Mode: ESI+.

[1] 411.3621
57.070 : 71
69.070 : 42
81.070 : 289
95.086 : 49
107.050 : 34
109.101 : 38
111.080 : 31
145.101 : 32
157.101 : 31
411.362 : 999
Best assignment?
Tentatively Stigmasta-3,5-dien-7-one, CCC(CCC(C)C1CCC2C3C(=O)C=C4C=CCCC4(C)C3CCC12C)C(C)C (C29H46O, [M+H]+). RT 6.0 min.
Possible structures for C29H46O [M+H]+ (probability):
0.51 Stigmasta-3,5-dien-7-one, CCC(CCC(C)C1CCC2C3C(=O)C=C4C=CCCC4(C)C3CCC12C)C(C)C
0.06 Stigmasta-4,6-dien-3-one, CCC(CCC(C)C1CCC2C3C=CC4=CC(=O)CCC4(C)C3CCC12C)C(C)C
0.05 CCC(CCC(C)C1CCC2C3CC(=O)C4=CC=CCC4(C)C3CCC12C)C(C)C
0.38 something else
Assigned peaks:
57.070 C4H9+
69.070 C5H9+
81.070 C6H9+
95.086 C7H11+
107.050 C7H7O+
109.101 C8H13+
111.080 C7H11O+
145.101 C11H13+
157.101 C12H13+
411.362 C29H47O+ precursor

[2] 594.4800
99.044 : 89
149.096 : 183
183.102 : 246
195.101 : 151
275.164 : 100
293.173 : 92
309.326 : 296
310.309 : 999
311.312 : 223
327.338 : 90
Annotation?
Not annotated. RT 5.8 min.

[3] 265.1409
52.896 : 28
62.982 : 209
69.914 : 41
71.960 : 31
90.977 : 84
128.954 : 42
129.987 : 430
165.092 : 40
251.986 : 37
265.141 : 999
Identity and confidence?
Reads as inorganic or metal-containing ion. RT 6.8 min.

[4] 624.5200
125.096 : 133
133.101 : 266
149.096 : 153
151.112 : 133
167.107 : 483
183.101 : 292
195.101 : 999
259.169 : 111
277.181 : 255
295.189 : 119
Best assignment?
Ion formula probably C37H70NO6+. RT 6.3 min.
Assigned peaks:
133.101 C10H13+
149.096 C10H13O+
151.112 C10H15O+
167.107 C10H15O2+
183.101 C10H15O3+
195.101 C11H15O3+
259.169 C17H23O2+
277.181 C17H25O3+
295.189 C17H27O4+

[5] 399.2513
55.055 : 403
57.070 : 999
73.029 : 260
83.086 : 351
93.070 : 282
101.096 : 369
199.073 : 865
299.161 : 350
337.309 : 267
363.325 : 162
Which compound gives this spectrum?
[M+H]+ of C18H39O7P, probably Tri(butoxyethyl)phosphate, CCCCOCCOP(=O)(OCCOCCCC)OCCOCCCC. RT 5.5 min.
Possible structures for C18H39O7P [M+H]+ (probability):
0.84 Tri(butoxyethyl)phosphate, CCCCOCCOP(=O)(OCCOCCCC)OCCOCCCC
0.16 something else
Assigned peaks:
55.055 C4H7+
57.070 C4H9+ (*CCCC)
73.029 C3H5O2+
83.086 C6H11+
93.070 C7H9+
101.096 C6H13O+ (*CCOCCCC)
199.073 C6H16O5P+
299.161 C12H28O6P+ (*OP(=O)(OCCOCCCC)OCCOCCCC)

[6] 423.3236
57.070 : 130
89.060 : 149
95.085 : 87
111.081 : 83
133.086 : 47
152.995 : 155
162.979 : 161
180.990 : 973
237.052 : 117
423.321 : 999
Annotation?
Low-mass fragments fit 95.085 C7H11+, 89.060 C4H9O2+, 57.070 C4H9+. RT 5.5 min.

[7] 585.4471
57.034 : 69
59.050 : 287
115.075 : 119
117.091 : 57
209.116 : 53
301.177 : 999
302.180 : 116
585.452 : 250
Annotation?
Low-mass fragments fit 59.050 C3H7O+, 57.034 C3H5O+. RT 6.1 min.

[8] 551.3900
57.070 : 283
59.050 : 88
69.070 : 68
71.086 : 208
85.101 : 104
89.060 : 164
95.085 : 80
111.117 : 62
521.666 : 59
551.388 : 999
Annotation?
Ion formula probably C30H56NaO7+. RT 5.5 min.
Assigned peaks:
57.070 C4H9+
59.050 C3H7O+
69.070 C5H9+
71.086 C5H11+
85.101 C6H13+
95.085 C7H11+
111.117 C8H15+
551.388 C30H56NaO7+ precursor

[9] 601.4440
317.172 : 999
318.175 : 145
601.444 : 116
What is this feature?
Ion C35H62NaO6+, likely [M+Na]+ of C35H62O6; structure open. Another ion of the same compound would help confirm this. RT 6.0 min.
Assigned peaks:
317.172 C17H26NaO4+
601.444 C35H62NaO6+ precursor

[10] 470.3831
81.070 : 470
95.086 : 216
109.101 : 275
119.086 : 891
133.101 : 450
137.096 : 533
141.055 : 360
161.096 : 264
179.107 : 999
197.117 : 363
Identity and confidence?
Ion formula probably C27H52NO5+. Another ion of the same compound would help confirm this. RT 5.5 min.
Assigned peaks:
81.070 C6H9+
95.086 C7H11+
109.101 C8H13+
119.086 C9H11+
133.101 C10H13+
137.096 C9H13O+
141.055 C7H9O3+
161.096 C11H13O+
179.107 C11H15O2+
197.117 C11H17O3+

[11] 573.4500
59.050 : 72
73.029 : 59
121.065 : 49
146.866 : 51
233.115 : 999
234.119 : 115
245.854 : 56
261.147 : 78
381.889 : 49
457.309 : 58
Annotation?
Ion formula probably C36H61O5+. A better scan would help confirm this. RT 6.4 min.

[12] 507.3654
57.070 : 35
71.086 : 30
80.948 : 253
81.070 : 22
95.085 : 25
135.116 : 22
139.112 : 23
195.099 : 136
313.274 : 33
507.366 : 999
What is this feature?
Ion formula probably C28H52NaO6+. A better scan would help confirm this. RT 5.5 min.

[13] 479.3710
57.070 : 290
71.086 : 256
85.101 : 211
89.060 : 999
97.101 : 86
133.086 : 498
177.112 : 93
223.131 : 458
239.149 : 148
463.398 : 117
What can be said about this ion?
Ion formula probably C27H52NaO5+. RT 5.4 min.
Assigned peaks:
57.070 C4H9+
71.086 C5H11+
85.101 C6H13+
97.101 C7H13+
223.131 C11H20NaO3+

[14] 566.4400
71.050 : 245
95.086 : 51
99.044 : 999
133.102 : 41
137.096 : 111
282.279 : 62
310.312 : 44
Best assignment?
Formula candidates: C33H60NO6+ (85% of fragment height). If C33H60NO6+: fragment formulas: 310.312 C20H40NO+, 282.279 C18H36NO+, 137.096 C9H13O+, 133.102 C10H13+, 99.044 C5H7O2+, 95.086 C7H11+, 71.050 C4H7O+. RT 5.8 min.

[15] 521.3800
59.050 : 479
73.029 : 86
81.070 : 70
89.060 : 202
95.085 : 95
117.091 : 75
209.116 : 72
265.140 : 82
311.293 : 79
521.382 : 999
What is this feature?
Ion formula probably C29H54NaO6+. RT 5.5 min.
Assigned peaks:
59.050 C3H7O+
73.029 C3H5O2+
81.070 C6H9+
95.085 C7H11+
117.091 C6H13O2+
265.140 C13H22NaO4+
311.293 C20H39O2+
521.382 C29H54NaO6+ precursor

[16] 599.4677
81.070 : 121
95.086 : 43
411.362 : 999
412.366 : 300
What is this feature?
Ion C38H63O5+, likely [M+H]+ of C38H62O5; structure open. RT 6.1 min.
Possible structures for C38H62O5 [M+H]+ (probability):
0.13 CCC(CCC(C)C1CCC2C3C(=O)C=C4CC(OC(=O)CCCCCCCC(=O)O)CCC4(C)C3CCC12C)C(C)C (in silico)
0.06 CCCCCCCCCCCCC=CC12C(=O)OC3(C)OC4(C)OC(=O)C(=CC1CCCCCCCCCCCC)C4C32
0.81 something else
Assigned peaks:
81.070 C6H9+
95.086 C7H11+
411.362 C29H47O+

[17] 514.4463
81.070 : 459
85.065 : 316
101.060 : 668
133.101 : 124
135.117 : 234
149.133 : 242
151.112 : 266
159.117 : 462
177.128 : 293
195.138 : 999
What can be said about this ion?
Formula candidates: C30H60NO5+ (97% of fragment height). If C30H60NO5+: main product ions: 195.138 C12H19O2+, 177.128 C12H17O+, 159.117 C12H15+, 151.112 C10H15O+, 149.133 C11H17+, 135.117 C10H15+, 133.101 C10H13+, 101.060 C5H9O2+, 85.065 C5H9O+, 81.070 C6H9+. RT 5.8 min.

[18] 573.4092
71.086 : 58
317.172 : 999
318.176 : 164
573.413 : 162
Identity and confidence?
Ion C33H58NaO6+, likely [M+Na]+ of C33H58O6; structure open. RT 5.7 min.
Assigned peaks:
71.086 C5H11+
317.172 C17H26NaO4+
573.413 C33H58NaO6+ precursor

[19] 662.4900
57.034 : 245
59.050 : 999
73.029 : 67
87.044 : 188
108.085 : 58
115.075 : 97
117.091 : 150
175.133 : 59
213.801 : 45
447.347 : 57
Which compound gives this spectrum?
Low-mass fragments fit 87.044 C4H7O2+, 73.029 C3H5O2+, 59.050 C3H7O+, 57.034 C3H5O+. RT 6.6 min.

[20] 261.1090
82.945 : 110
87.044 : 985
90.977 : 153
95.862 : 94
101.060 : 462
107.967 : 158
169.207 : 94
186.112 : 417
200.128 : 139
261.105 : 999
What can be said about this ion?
Low-mass fragments fit 87.044 C4H7O2+. Formula candidates: C10H17N2O6+ (55% of fragment height). RT 6.7 min.

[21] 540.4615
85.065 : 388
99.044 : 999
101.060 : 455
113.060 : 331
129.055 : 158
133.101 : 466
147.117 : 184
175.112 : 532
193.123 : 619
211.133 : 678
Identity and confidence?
Ion formula probably C32H62NO5+. RT 6.0 min.
Assigned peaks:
85.065 C5H9O+
99.044 C5H7O2+
101.060 C5H9O2+
113.060 C6H9O2+
129.055 C6H9O3+
133.101 C10H13+
147.117 C11H15+
175.112 C12H15O+
193.123 C12H17O2+
211.133 C12H19O3+

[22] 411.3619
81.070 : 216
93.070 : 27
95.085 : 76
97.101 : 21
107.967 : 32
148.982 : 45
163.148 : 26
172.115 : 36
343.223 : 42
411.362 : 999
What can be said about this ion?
Ion formula probably C29H47O+. RT 6.5 min.
Possible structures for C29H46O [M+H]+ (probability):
0.26 Stigmasta-3,5-dien-7-one, CCC(CCC(C)C1CCC2C3C(=O)C=C4C=CCCC4(C)C3CCC12C)C(C)C
0.06 C=C1C(=O)CC2CCC3(C)C4CCC5(C)C(C(C)CCCC(C)C)CCC5C4CC123
0.04 CC(C)CCCC(C)C1CCC2C3C=CC4=CC(=O)C(C)C(C)C4(C)C3CCC12C
0.64 something else
Assigned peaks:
81.070 C6H9+
93.070 C7H9+
95.085 C7H11+
97.101 C7H13+
163.148 C12H19+
411.362 C29H47O+ precursor

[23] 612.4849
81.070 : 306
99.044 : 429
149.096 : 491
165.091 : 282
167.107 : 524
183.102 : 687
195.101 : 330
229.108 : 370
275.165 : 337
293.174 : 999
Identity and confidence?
Ion formula probably C35H66NO7+. RT 5.8 min.
Assigned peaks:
81.070 C6H9+
99.044 C5H7O2+
149.096 C10H13O+
165.091 C10H13O2+
167.107 C10H15O2+
183.102 C10H15O3+
195.101 C11H15O3+
229.108 C11H17O5+
275.165 C17H23O3+
293.174 C17H25O4+

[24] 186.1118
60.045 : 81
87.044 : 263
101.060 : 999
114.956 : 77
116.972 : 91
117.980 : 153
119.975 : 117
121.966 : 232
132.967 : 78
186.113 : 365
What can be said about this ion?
Ion formula probably C9H16NO3+. RT 6.8 min.
Assigned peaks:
60.045 C2H6NO+
87.044 C4H7O2+ (loss of C5H9NO)
101.060 C5H9O2+ (loss of C4H7NO)
186.113 C9H16NO3+ precursor

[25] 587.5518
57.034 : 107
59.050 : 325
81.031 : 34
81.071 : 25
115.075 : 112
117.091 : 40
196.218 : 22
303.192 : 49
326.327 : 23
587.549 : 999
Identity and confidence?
[M+Na]+ of C36H72N2O2; probably N-[2-(hexadecanoylamino)ethyl]octadecanamide, CCCCCCCCCCCCCCCCCC(=O)NCCNC(=O)CCCCCCCCCCCCCCC or a near isomer. Another ion of the same compound would help confirm this. RT 6.2 min.
Assigned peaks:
57.034 C3H5O+
59.050 C3H7O+
81.031 C3H6NaO+
81.071 C6H9+
115.075 C6H11O2+
117.091 C6H13O2+
587.549 C36H72N2NaO2+ precursor

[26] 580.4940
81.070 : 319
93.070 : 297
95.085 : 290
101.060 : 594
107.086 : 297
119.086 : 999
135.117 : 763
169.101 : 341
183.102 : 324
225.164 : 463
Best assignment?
Formula candidates: C35H66NO5+ (100% of fragment height). Top candidate: [M+NH4]+ of C35H62O5. If C35H66NO5+: main product ions: 225.164 C17H21+, 183.102 C10H15O3+, 169.101 C13H13+, 135.117 C10H15+, 119.086 C9H11+, 107.086 C8H11+, 101.060 C5H9O2+, 95.085 C7H11+, 93.070 C7H9+, 81.070 C6H9+. RT 6.1 min.

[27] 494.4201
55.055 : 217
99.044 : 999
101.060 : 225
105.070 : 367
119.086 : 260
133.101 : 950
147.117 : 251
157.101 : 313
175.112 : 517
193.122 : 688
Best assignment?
Ion C30H56NO4+, likely [M+NH4]+ of C30H52O4; structure open. RT 6.0 min.
Assigned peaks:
55.055 C4H7+
99.044 C5H7O2+
101.060 C5H9O2+
105.070 C8H9+
119.086 C9H11+
133.101 C10H13+
147.117 C11H15+
157.101 C12H13+
175.112 C12H15O+
193.122 C12H17O2+

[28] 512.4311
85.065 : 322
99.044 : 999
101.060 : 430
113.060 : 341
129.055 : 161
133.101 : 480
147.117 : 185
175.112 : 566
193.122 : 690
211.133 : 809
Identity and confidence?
Ion C30H58NO5+, likely [M+NH4]+ of C30H54O5; structure open. RT 5.8 min.
Assigned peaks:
85.065 C5H9O+
99.044 C5H7O2+
101.060 C5H9O2+
113.060 C6H9O2+
129.055 C6H9O3+
133.101 C10H13+
147.117 C11H15+
175.112 C12H15O+
193.122 C12H17O2+
211.133 C12H19O3+

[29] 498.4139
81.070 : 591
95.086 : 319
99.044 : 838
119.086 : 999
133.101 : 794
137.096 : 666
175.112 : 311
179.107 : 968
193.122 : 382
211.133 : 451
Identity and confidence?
Formula candidates: C29H56NO5+ (100% of fragment height). If C29H56NO5+: fragments: 211.133 C12H19O3+, 193.122 C12H17O2+, 179.107 C11H15O2+, 175.112 C12H15O+, 137.096 C9H13O+, 133.101 C10H13+, 119.086 C9H11+, 99.044 C5H7O2+, 95.086 C7H11+, 81.070 C6H9+. RT 5.7 min.

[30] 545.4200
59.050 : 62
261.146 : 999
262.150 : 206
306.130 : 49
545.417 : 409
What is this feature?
Ion formula probably C32H58NaO5+. RT 5.9 min.
Assigned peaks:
59.050 C3H7O+
261.146 C14H22NaO3+
545.417 C32H58NaO5+ precursor

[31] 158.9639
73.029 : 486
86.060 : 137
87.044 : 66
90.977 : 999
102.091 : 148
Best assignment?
Probably not a sample metabolite as such: salt cluster ion, C2H2O4Na3+. A better scan would help confirm this. RT 6.6 min.

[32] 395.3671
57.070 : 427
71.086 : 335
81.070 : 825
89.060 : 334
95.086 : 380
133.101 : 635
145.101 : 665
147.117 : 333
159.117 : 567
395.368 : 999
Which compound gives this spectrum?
Ion C29H47+, likely [M+H-2H2O]+ of C29H50O2; structure open. RT 5.7 min.
Assigned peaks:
57.070 C4H9+
71.086 C5H11+
81.070 C6H9+
95.086 C7H11+
133.101 C10H13+
145.101 C11H13+
147.117 C11H15+
159.117 C12H15+
395.368 C29H47+ precursor

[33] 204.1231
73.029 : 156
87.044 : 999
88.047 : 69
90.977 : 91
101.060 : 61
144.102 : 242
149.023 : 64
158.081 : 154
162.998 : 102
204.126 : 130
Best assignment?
Ion formula probably C9H18NO4+. RT 6.6 min.
Assigned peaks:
73.029 C3H5O2+
87.044 C4H7O2+
101.060 C5H9O2+
144.102 C7H14NO2+ (loss of C2H4O2)
158.081 C7H12NO3+ (loss of C2H6O)

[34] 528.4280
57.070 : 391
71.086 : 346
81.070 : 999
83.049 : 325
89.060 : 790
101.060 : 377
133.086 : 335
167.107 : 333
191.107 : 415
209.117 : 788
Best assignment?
Ion C30H58NO6+, likely [M+NH4]+ of C30H54O6; structure open. RT 5.6 min.
Assigned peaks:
57.070 C4H9+
71.086 C5H11+
81.070 C6H9+
83.049 C5H7O+
101.060 C5H9O2+
167.107 C10H15O2+
191.107 C12H15O2+
209.117 C12H17O3+

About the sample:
Sample origin: Homo sapiens
Instrument: Q Exactive
Extract: ethanol-water (9:1)
Material: oral cavity swab
Method: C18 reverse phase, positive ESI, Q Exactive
Time: day 6
Repository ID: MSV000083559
